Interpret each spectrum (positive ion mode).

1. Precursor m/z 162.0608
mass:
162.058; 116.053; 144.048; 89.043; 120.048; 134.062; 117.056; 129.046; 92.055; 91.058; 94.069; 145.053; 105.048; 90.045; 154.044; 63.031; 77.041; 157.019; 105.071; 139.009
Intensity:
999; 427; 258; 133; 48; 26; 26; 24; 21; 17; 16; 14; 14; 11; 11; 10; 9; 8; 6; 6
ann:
C6H12NO2S+ (precursor); C5H10NS+ loss of CH2O2; C6H10NOS+ loss of H2O; C4H9S+ loss of C2H3NO2; C4H10NOS+ loss of C2H2O; -; -; -; C3H10NS+ loss of C3H2O2; C4H11S+ loss of C2HNO2; -; -; -; -; -; -; -; -; -; -
Call: Ion C6H12NO2S+, likely [M+H]+ of C6H11NO2S; structure open. It comes off at 3.5 min.

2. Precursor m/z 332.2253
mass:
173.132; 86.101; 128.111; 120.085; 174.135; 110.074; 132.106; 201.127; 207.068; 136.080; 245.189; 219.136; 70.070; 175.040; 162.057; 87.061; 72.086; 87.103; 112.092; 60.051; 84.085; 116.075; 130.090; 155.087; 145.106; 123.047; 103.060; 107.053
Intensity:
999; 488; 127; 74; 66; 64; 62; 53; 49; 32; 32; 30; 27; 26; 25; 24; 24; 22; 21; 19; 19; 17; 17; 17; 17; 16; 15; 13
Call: Ion formula probably C20H30NO3+. The call may need more than this one scan. It comes off at 3.5 min.

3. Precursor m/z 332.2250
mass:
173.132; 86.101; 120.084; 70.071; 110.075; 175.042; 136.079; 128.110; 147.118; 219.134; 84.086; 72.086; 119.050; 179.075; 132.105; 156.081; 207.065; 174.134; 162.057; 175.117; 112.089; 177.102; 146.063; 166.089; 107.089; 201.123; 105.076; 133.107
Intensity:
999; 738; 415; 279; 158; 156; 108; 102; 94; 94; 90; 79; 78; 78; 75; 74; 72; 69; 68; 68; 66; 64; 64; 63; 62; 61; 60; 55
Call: Ion formula probably C20H30NO3+. The call may need more than this one scan. Much of the strong signal is not assigned to this ion. It comes off at 3.5 min.

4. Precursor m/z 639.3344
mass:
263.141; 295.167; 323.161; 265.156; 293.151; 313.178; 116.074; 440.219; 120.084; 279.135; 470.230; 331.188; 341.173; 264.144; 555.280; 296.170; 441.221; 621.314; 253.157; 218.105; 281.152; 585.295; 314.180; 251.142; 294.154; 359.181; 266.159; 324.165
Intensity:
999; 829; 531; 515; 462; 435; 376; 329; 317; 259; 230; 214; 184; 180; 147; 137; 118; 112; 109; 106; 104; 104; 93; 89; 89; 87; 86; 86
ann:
C14H19N2O3+; C15H23N2O4+; -; C14H21N2O3+; C15H21N2O4+; C15H25N2O5+; -; -; -; C14H19N2O4+; -; C15H27N2O6+; C16H25N2O6+; -; -; -; -; C30H45N4O10+ loss of H2O; C13H21N2O3+; C9H16NO5+; C14H21N2O4+; C30H41N4O8+ loss of 3 H2O; -; C13H19N2O3+; -; -; -; -
Call: Ion formula probably C30H47N4O11+. It comes off at 3.6 min.
Possible structures for C30H46N4O11 [M+H]+ (probability): 0.14 CC(C)CC(NC(=O)C(NCC(=O)C(O)C(O)C(O)CO)C(C)O)C(=O)NC(Cc1ccccc1)C(=O)N1CCCC1C(=O)O (in silico); 0.86 other

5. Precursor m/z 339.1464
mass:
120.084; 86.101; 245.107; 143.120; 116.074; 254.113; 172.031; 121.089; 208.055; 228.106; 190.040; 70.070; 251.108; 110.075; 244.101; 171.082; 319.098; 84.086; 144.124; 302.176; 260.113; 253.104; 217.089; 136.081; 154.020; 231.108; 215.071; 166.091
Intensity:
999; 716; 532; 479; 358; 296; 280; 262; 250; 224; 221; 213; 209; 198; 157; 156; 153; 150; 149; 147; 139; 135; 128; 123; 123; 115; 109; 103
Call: Formula: undetermined. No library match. It comes off at 3.7 min.

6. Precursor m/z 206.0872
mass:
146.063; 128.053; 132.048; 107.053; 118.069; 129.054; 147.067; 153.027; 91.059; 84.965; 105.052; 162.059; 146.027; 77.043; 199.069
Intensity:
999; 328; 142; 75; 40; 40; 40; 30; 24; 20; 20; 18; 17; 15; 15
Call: Formula candidates: C8H16NO3S+ (75% of fragment height). Under C8H16NO3S+: fragments: 146.063 C6H12NOS+, 132.048 C5H10NOS+, 128.053 C6H10NS+, 118.069 C5H12NS+, 107.053 C4H11OS+. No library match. It comes off at 3.9 min.

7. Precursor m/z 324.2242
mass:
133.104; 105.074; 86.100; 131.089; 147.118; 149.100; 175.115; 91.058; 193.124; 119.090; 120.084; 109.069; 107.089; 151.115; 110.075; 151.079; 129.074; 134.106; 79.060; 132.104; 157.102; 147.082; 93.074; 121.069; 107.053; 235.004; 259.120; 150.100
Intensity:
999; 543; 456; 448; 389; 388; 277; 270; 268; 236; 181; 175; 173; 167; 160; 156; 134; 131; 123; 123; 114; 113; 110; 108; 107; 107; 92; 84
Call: Formula: undetermined. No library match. It comes off at 4.0 min.

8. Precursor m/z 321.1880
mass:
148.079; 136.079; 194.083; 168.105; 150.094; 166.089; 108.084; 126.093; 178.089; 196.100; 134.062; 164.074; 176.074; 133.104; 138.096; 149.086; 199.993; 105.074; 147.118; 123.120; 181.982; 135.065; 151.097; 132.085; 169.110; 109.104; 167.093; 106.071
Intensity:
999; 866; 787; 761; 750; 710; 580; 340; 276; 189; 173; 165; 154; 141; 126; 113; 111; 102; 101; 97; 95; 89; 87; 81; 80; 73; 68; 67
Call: Formula: undetermined. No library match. It comes off at 4.3 min.

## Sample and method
Organism or sample type: Mus musculus
Mass spectrometer: impact
Study design: Fecal metabolomics of mice infected with Trypanosoma cruzi (Chagas disease model) compared with uninfected mice. Feces were collected repeatedly from before infection up to 90 days post-infection.
Treatment: uninfected control
Health: healthy
Infection phase: post
Latitude and longitude as deposited: 32.84 N, 117.26 W
Extract: 50% methanol
Method: LC-MS C18 positive ESI, maXis Impact
Material: feces
Time: day 90 post-infection
